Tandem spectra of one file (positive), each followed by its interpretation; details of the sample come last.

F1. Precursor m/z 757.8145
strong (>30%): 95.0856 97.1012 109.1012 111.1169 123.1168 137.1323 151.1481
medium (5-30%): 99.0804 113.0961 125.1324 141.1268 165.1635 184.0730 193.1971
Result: Ranked ion formulas (unconfirmed): C53H105O+, score 0.72. Top candidate: [M+H]+ of C53H104O. If C53H105O+: peaks explained: 165.1635 C12H21+, 151.1481 C11H19+, 141.1268 C9H17O+, 137.1323 C10H17+, 125.1324 C9H17+, 123.1168 C9H15+, 113.0961 C7H13O+, 111.1169 C8H15+, 109.1012 C8H13+, 99.0804 C6H11O+, 97.1012 C7H13+, 95.0856 C7H11+. It comes off at 73.2 min.

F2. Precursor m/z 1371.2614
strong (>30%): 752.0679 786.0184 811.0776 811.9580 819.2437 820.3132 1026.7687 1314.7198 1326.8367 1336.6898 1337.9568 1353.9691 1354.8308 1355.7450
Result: Ion formula probably C94H164NO4+. Another ion of the same compound would help confirm this. Much of the strong signal is not assigned to this ion. It comes off at 73.6 min.

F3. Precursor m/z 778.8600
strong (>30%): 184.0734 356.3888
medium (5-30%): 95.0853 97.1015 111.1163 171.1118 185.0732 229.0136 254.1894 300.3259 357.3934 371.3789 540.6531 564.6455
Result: Low-mass fragments fit 111.1163 C8H15+, 97.1015 C7H13+, 95.0853 C7H11+. It comes off at 73.2 min.

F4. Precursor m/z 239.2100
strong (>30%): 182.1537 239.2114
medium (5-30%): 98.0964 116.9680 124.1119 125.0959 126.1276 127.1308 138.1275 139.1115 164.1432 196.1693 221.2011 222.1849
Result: C14H27N2O+; most likely C14H26N2O as [M+H]+. No structure assigned. It comes off at 73.8 min.
Fragment ions: m/z 239.2114 C14H27N2O+ precursor; m/z 222.1849 C14H24NO+ (NH3 lost); m/z 221.2011 C14H25N2+ (H2O lost); m/z 196.1693 C12H22NO+ (C2H5N lost); m/z 182.1537 C11H20NO+ (C3H7N lost); m/z 164.1432 C11H18N+ (C3H9NO lost); m/z 139.1115 C9H15O+; m/z 138.1275 C9H16N+; m/z 126.1276 C8H16N+; m/z 125.0959 C8H13O+; m/z 124.1119 C8H14N+; m/z 98.0964 C6H12N+

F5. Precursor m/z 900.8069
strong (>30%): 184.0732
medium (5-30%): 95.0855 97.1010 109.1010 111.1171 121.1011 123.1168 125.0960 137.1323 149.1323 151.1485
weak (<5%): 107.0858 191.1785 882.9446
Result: Low-mass fragments fit 151.1485 C11H19+, 149.1323 C11H17+, 137.1323 C10H17+, 125.0960 C8H13O+, 123.1168 C9H15+, 121.1011 C9H13+, 111.1171 C8H15+, 109.1010 C8H13+, 97.1010 C7H13+, 95.0855 C7H11+. It comes off at 73.8 min.

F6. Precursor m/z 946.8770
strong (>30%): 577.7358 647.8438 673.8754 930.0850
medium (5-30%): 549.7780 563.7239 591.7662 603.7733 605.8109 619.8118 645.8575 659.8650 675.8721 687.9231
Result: Ion formula probably C60H116NO6+. It comes off at 73.0 min.

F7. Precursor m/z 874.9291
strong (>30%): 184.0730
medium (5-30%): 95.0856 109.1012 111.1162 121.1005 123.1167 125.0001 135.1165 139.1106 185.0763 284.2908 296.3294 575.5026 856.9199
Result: Neutral losses: H2O to 856.9199. Low-mass fragments fit 135.1165 C10H15+, 123.1167 C9H15+, 121.1005 C9H13+, 111.1162 C8H15+, 109.1012 C8H13+, 95.0856 C7H11+. It comes off at 73.1 min.

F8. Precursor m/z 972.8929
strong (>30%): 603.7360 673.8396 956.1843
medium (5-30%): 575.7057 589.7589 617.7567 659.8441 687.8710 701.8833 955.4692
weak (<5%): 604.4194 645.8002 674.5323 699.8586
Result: Ion formula probably C62H118NO6+. It comes off at 73.0 min.

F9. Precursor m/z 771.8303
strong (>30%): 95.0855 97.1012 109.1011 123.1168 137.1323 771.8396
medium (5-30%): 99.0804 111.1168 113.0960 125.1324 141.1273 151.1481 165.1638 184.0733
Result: Low-mass fragments fit 165.1638 C12H21+, 151.1481 C11H19+, 137.1323 C10H17+, 125.1324 C9H17+, 123.1168 C9H15+, 111.1168 C8H15+, 109.1011 C8H13+, 99.0804 C6H11O+, 97.1012 C7H13+, 95.0855 C7H11+. It comes off at 73.6 min.

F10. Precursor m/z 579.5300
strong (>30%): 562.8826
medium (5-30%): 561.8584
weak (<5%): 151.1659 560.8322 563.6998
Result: Reads as inorganic or metal-containing ion. It comes off at 73.0 min.

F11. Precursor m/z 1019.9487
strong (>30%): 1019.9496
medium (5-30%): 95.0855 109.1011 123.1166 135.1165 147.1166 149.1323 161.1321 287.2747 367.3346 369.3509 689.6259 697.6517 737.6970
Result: Ion formula probably C72H123O2+. A better scan would help confirm this. It comes off at 73.4 min.
Possible structures for C72H122O2 [M+H]+ (probability): CC(C)CCCC(C)C1CCC2C3CC=C4CC(CCCCCCCCC=CCCCCCCCC(=O)OC5CCC6(C)C(=CCC7C6CCC6(C)C(C(C)CCCC(C)C)CCC76)C5)CCC4(C)C3CCC12C: 0.27; other: 0.73
Fragment ions: m/z 1019.9496 C72H123O2+ precursor; m/z 737.6970 C54H89+; m/z 689.6259 C48H81O2+; m/z 369.3509 C27H45+; m/z 367.3346 C27H43+; m/z 287.2747 C21H35+; m/z 161.1321 C12H17+; m/z 149.1323 C11H17+; m/z 147.1166 C11H15+; m/z 135.1165 C10H15+; m/z 123.1166 C9H15+; m/z 109.1011 C8H13+; m/z 95.0855 C7H11+

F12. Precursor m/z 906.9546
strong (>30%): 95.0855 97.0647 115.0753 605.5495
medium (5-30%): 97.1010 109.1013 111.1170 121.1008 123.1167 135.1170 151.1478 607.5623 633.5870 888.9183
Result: Low-mass fragments fit 151.1478 C11H19+, 135.1170 C10H15+, 123.1167 C9H15+, 121.1008 C9H13+, 111.1170 C8H15+, 109.1013 C8H13+, 97.1010 C7H13+, 95.0855 C7H11+. It comes off at 73.2 min.

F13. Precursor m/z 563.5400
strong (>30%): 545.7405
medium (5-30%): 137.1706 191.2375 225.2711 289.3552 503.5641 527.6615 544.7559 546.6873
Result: Reads as inorganic or metal-containing ion. It comes off at 73.2 min.

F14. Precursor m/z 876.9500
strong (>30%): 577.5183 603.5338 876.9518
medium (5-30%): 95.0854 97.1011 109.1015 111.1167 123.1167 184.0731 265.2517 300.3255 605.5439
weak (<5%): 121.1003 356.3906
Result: Low-mass fragments fit 123.1167 C9H15+, 121.1003 C9H13+, 111.1167 C8H15+, 109.1015 C8H13+, 97.1011 C7H13+, 95.0854 C7H11+. It comes off at 73.1 min.

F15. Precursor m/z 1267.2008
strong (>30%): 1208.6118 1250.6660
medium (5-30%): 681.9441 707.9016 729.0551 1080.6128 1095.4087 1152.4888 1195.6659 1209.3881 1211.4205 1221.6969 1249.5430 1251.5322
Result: Ion formula probably C86H156NO4+. Another ion of the same compound would help confirm this. Much of the strong signal is not assigned to this ion. It comes off at 73.6 min.

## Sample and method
Species: Homo sapiens
Mass spectrometer: LTQ Orbitrap Velos
Preparation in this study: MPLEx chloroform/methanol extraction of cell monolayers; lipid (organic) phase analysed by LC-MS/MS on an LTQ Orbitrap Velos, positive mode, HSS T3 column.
Sample: treatment: icMERS-CoV infection; time: 48 h; material: primary human airway epithelial cells; method: lipidomics LC-MS/MS positive mode, HSS T3 column, LTQ Orbitrap Velos
Title: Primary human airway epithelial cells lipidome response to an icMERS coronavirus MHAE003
